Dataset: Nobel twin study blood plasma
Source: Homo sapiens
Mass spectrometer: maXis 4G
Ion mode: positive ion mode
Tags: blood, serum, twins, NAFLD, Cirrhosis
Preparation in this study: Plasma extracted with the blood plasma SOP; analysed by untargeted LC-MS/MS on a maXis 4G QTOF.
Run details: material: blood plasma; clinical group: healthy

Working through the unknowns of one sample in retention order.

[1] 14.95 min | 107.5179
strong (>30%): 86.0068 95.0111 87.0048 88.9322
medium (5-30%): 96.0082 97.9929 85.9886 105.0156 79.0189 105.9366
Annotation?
Formula: undetermined. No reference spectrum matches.

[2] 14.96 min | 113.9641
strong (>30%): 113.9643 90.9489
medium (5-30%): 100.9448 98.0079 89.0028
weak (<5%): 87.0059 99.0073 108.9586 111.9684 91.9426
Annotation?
Reads as iron adduct ion (FeC2H4NO+).

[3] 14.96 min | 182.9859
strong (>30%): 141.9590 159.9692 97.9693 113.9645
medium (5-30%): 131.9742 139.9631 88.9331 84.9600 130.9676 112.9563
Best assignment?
Likely inorganic or metal-containing ion.
